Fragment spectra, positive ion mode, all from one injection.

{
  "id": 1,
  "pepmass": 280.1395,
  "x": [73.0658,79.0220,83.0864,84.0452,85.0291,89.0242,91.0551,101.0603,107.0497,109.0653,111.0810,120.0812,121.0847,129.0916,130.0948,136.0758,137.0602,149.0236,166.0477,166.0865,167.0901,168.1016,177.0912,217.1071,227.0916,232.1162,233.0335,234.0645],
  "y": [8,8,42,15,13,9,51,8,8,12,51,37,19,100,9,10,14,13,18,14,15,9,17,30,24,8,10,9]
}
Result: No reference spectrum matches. Formula candidates: C11H22NO7+, score 0.68. Under C11H22NO7+: fragment formulas: 227.0916 C11H15O5+, 217.1071 C10H17O5+, 168.1016 C9H14NO2+, 166.0865 C9H12NO2+, 149.0236 C8H5O3+, 137.0602 C8H9O2+, 129.0916 C7H13O2+, 111.0810 C7H11O+, 109.0653 C7H9O+, 107.0497 C7H7O+, 101.0603 C5H9O2+, 91.0551 C7H7+, 89.0242 C3H5O3+, 85.0291 C4H5O2+, 83.0864 C6H11+, 73.0658 C4H9O+. Retention time: 3.5 min.

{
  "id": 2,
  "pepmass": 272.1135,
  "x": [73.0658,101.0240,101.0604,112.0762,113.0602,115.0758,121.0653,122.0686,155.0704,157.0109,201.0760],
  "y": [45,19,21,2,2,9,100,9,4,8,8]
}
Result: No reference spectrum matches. Formula candidates: C12H18NO6+, score 0.61. Under C12H18NO6+: fragments: 201.0760 C9H13O5+, 155.0704 C8H11O3+, 121.0653 C8H9O+, 115.0758 C6H11O2+, 101.0604 C5H9O2+, 101.0240 C4H5O3+, 73.0658 C4H9O+. Retention time: 3.5 min.

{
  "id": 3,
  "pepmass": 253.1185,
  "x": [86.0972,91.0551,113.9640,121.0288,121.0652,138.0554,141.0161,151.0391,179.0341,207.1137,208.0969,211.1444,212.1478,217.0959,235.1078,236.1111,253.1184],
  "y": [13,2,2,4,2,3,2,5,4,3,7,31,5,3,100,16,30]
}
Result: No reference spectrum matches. No confident formula. Neutral losses: H2O to 235.1078. Small ions: 86.0972 C5H12N+. Retention time: 3.5 min.

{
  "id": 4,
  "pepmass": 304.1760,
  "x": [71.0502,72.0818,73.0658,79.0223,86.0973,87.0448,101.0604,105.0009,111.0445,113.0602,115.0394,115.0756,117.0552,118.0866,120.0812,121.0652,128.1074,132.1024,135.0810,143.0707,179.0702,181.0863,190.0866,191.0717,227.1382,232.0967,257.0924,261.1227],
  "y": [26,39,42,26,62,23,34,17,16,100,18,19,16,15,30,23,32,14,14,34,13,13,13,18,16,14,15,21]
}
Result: Ion formula probably C14H26NO6+. Confidence 0.85. Retention time: 3.6 min.
Annotated peaks: m/z 71.0502 C4H7O+ | m/z 72.0818 C4H10N+ | m/z 73.0658 C4H9O+ | m/z 86.0973 C5H12N+ | m/z 87.0448 C4H7O2+ | m/z 101.0604 C5H9O2+ | m/z 111.0445 C6H7O2+ | m/z 113.0602 C6H9O2+ | m/z 115.0394 C5H7O3+ | m/z 115.0756 C6H11O2+ | m/z 117.0552 C5H9O3+ | m/z 118.0866 C5H12NO2+ | m/z 120.0812 C8H10N+ | m/z 121.0652 C8H9O+ | m/z 128.1074 C7H14NO+ | m/z 132.1024 C6H14NO2+ | m/z 135.0810 C9H11O+ | m/z 143.0707 C7H11O3+ | m/z 190.0866 C11H12NO2+ | m/z 191.0717 C11H11O3+
Chance of each structure for C14H22O6 [M+NH4]+: C=C(C)C(=O)OCCOCCOCCOC(=O)C(=C)C, p=0.18 | something else, p=0.82

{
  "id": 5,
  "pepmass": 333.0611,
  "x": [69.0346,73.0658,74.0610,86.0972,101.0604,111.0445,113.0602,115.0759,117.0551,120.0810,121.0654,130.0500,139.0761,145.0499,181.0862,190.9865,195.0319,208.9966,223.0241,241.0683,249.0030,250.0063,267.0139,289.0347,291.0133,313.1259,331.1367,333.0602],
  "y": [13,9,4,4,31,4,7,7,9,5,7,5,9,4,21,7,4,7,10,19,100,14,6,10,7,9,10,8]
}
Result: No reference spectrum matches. Formula candidates: C16H13O8+, score 0.61. Top candidate: [M+H]+ of C16H12O8. Under C16H13O8+: fragments: 291.0133 C13H7O8+, 289.0347 C14H9O7+, 267.0139 C11H7O8+, 223.0241 C10H7O6+, 121.0654 C8H9O+, 69.0346 C4H5O+. Retention time: 3.6 min.

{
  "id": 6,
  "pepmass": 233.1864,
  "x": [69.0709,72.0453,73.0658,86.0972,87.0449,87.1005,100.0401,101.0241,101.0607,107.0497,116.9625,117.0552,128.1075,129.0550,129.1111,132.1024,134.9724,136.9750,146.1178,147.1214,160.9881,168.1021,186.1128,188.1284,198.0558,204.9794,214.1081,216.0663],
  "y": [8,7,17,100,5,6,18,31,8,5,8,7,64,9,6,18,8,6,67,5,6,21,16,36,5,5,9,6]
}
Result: Ion formula probably C11H25N2O3+. The call may need more than this one scan. Confidence 0.81. Retention time: 3.5 min.
Annotated peaks: m/z 69.0709 C5H9+ | m/z 72.0453 C3H6NO+ | m/z 73.0658 C4H9O+ | m/z 86.0972 C5H12N+ | m/z 87.0449 C4H7O2+ | m/z 100.0401 C4H6NO2+ | m/z 101.0241 C4H5O3+ | m/z 101.0607 C5H9O2+ | m/z 107.0497 C7H7O+ | m/z 117.0552 C5H9O3+ | m/z 128.1075 C7H14NO+ | m/z 132.1024 C6H14NO2+ | m/z 146.1178 C7H16NO2+ (loss of C4H9NO) | m/z 188.1284 C9H18NO3+ (loss of C2H7N)
Chance of each structure for C11H21NO3 [M+NH4]+: 7-(butanoylamino)heptanoic acid, CCCC(=O)NCCCCCCC(=O)O, p=0.13 | something else, p=0.87

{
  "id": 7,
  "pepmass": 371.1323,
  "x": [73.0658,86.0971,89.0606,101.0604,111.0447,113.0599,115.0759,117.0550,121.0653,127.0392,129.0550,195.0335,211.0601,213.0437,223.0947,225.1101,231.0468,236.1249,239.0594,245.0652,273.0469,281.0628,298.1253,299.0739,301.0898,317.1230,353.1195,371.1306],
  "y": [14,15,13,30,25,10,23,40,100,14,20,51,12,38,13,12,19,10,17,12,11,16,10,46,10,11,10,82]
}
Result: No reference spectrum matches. No confident formula. Small ions: 117.0550 C5H9O3+, 111.0447 C6H7O2+, 101.0604 C5H9O2+, 89.0606 C4H9O2+, 86.0971 C5H12N+, 73.0658 C4H9O+. Possible markers: 86.0971 (leucine or isoleucine immonium). Retention time: 3.5 min.

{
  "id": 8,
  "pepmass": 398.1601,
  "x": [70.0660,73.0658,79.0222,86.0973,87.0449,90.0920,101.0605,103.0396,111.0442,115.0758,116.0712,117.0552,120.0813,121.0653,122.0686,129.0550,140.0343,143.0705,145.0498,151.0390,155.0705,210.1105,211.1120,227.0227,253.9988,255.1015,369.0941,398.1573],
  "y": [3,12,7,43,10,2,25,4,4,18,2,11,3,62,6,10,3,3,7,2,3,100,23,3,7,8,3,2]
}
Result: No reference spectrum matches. Formula candidates: C22H24NO6+, score 0.90. Top candidate: [M+H]+ of C22H23NO6. Under C22H24NO6+: main product ions: 255.1015 C16H15O3+, 145.0498 C6H9O4+, 129.0550 C6H9O3+, 121.0653 C8H9O+, 117.0552 C5H9O3+, 115.0758 C6H11O2+, 101.0605 C5H9O2+, 87.0449 C4H7O2+, 86.0973 C5H12N+, 73.0658 C4H9O+. Retention time: 3.5 min.

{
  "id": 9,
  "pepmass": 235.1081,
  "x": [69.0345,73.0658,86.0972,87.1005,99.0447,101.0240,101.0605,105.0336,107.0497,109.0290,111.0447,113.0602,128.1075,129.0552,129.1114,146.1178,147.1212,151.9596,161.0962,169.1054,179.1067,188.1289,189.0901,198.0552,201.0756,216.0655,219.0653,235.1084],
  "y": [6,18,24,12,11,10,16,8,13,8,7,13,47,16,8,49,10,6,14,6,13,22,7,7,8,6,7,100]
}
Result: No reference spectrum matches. No confident formula. Small ions: 129.0552 C6H9O3+, 111.0447 C6H7O2+, 109.0290 C6H5O2+, 107.0497 C7H7O+, 101.0605 C5H9O2+, 101.0240 C4H5O3+, 99.0447 C5H7O2+, 86.0972 C5H12N+, 73.0658 C4H9O+, 69.0345 C4H5O+. Possible markers: 86.0972 (leucine or isoleucine immonium). Retention time: 3.5 min.

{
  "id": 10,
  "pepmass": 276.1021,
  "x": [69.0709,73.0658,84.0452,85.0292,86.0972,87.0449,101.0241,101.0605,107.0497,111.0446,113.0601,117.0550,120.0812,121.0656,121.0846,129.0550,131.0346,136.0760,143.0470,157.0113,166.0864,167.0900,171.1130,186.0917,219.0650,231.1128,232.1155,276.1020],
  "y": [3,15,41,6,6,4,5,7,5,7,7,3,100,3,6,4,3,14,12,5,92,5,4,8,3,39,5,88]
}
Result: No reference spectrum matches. Formula candidates: C18H14NO2+, score 0.74; C15H15FNO3+, score 0.10. Top candidate: [M+H]+ of C18H13NO2. Under C18H14NO2+: assigned ions: 111.0446 C6H7O2+, 107.0497 C7H7O+, 87.0449 C4H7O2+, 85.0292 C4H5O2+, 84.0452 C4H6NO+. Retention time: 3.5 min.

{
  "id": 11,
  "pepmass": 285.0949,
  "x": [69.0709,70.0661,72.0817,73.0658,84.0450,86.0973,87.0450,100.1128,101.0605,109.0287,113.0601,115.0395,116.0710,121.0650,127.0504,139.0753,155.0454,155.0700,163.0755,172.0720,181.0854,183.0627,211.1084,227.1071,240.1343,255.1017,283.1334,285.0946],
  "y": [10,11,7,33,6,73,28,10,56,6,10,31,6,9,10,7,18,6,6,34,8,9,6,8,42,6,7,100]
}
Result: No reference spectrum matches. No confident formula. Small ions: 155.0454 C6H7N2O3+, 127.0504 C5H7N2O2+, 116.0710 C5H10NO2+, 115.0395 C5H7O3+, 101.0605 C5H9O2+, 87.0450 C4H7O2+, 84.0450 C4H6NO+, 73.0658 C4H9O+, 72.0817 C4H10N+, 70.0661 C4H8N+, 69.0709 C5H9+. Retention time: 3.5 min.

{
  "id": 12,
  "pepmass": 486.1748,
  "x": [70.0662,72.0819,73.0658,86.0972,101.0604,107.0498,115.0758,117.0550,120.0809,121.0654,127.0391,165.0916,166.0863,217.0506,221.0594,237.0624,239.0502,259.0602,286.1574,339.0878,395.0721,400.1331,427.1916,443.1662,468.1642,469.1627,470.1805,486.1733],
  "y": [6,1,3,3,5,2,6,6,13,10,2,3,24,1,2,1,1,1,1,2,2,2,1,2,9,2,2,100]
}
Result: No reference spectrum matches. Formula candidates: C25H28NO9+, score 0.83. Under C25H28NO9+: peaks explained: 468.1642 C25H26NO8+, 339.0878 C19H15O6+, 259.0602 C14H11O5+, 237.0624 C8H13O8+, 221.0594 C15H9O2+, 217.0506 C12H9O4+, 166.0863 C9H12NO2+, 165.0916 C10H13O2+, 127.0391 C6H7O3+, 121.0654 C8H9O+, 120.0809 C8H10N+, 117.0550 C5H9O3+, 115.0758 C6H11O2+, 107.0498 C7H7O+, 101.0604 C5H9O2+, 86.0972 C5H12N+, 73.0658 C4H9O+, 72.0819 C4H10N+, 70.0662 C4H8N+. Neutral losses: H2O to 468.1642. Retention time: 3.6 min.

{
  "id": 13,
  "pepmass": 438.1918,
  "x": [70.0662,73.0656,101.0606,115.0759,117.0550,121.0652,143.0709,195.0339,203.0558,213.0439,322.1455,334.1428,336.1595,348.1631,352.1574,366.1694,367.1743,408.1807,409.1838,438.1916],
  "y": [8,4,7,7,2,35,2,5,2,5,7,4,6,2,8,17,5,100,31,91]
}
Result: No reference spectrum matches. No confident formula. Small ions: 115.0759 C6H11O2+, 101.0606 C5H9O2+, 70.0662 C4H8N+. Retention time: 3.5 min.

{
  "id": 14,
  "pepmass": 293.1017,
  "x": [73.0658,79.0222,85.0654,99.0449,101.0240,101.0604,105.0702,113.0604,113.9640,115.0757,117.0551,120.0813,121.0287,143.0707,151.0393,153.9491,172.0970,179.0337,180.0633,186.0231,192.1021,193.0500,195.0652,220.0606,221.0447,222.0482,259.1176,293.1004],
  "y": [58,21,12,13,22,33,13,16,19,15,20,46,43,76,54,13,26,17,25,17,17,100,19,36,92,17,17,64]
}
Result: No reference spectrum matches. No confident formula. Small ions: 120.0813 C8H10N+, 117.0551 C5H9O3+, 113.0604 C6H9O2+, 105.0702 C8H9+, 101.0604 C5H9O2+, 101.0240 C4H5O3+, 99.0449 C5H7O2+, 85.0654 C5H9O+, 73.0658 C4H9O+. Possible markers: 120.0813 (phenylalanine immonium). Retention time: 3.5 min.

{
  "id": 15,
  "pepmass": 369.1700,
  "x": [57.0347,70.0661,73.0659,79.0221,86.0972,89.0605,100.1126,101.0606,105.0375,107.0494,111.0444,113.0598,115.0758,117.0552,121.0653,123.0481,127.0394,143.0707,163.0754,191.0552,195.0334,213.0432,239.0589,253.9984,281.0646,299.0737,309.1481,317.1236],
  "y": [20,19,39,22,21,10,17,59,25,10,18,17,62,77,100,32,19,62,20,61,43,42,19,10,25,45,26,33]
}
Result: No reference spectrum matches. No confident formula. Small ions: 117.0552 C5H9O3+, 101.0606 C5H9O2+, 100.1126 C6H14N+, 89.0605 C4H9O2+, 86.0972 C5H12N+, 73.0659 C4H9O+, 70.0661 C4H8N+, 57.0347 C3H5O+. Possible markers: 86.0972 (leucine or isoleucine immonium), 70.0661 (proline immonium). Retention time: 3.5 min.

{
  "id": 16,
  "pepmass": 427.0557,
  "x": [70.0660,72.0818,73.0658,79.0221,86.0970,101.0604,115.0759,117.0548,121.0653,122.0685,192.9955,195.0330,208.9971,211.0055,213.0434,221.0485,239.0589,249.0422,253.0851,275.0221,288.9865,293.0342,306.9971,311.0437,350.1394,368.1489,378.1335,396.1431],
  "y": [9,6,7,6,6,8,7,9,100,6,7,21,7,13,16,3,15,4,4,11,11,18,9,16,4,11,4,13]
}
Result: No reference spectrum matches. Formula candidates: C15H15N4O9S+, score 0.08. Small ions: 117.0548 C5H9O3+, 101.0604 C5H9O2+, 86.0970 C5H12N+, 73.0658 C4H9O+, 72.0818 C4H10N+, 70.0660 C4H8N+. Retention time: 3.6 min.

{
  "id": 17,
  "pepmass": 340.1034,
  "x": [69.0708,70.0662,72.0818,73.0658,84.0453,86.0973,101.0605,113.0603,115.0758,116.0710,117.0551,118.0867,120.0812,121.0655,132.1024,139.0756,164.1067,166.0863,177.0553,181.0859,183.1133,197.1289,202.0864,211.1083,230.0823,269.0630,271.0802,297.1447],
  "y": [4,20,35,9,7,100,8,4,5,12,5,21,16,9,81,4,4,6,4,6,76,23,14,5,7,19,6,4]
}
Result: Ion formula probably C15H18NO8+. A better scan would help confirm this. Confidence 0.58. Retention time: 3.6 min.
Annotated peaks: m/z 70.0662 C4H8N+ | m/z 72.0818 C4H10N+ | m/z 73.0658 C4H9O+ | m/z 84.0453 C4H6NO+ | m/z 86.0973 C5H12N+ | m/z 101.0605 C5H9O2+ | m/z 115.0758 C6H11O2+ | m/z 116.0710 C5H10NO2+ | m/z 117.0551 C5H9O3+ | m/z 118.0867 C5H12NO2+ | m/z 120.0812 C8H10N+ | m/z 121.0655 C8H9O+ | m/z 139.0756 C8H11O2+ | m/z 166.0863 C9H12NO2+ | m/z 181.0859 C10H13O3+ | m/z 202.0864 C12H12NO2+ | m/z 230.0823 C13H12NO3+

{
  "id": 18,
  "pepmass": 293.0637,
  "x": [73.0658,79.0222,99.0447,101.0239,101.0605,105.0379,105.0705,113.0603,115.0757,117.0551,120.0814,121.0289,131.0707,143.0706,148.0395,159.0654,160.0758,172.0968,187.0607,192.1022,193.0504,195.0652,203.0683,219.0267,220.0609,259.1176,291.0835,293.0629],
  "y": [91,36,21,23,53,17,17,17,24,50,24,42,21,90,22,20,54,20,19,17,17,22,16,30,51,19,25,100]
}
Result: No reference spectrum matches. No confident formula. Small ions: 117.0551 C5H9O3+, 113.0603 C6H9O2+, 105.0705 C8H9+, 101.0605 C5H9O2+, 101.0239 C4H5O3+, 99.0447 C5H7O2+, 73.0658 C4H9O+. Retention time: 3.6 min.

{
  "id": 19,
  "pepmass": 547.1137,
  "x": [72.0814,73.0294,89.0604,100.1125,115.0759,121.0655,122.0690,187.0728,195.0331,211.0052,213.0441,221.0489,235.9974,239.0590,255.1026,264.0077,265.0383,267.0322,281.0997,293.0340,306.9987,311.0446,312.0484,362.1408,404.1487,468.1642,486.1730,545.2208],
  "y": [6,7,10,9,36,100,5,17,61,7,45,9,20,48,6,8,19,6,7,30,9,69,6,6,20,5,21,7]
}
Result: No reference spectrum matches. No confident formula. Small ions: 121.0655 C8H9O+, 115.0759 C6H11O2+, 100.1125 C6H14N+, 89.0604 C4H9O2+, 73.0294 C3H5O2+, 72.0814 C4H10N+. Retention time: 3.6 min.

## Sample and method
Species: Fusarium fujikuroi
Acquired on: Q Exactive
Sample: treatment: unconditioned medium control; material: culture extract; medium: low-nitrogen ICI medium (6 mM NH4NO3)
Dataset: Fusarium
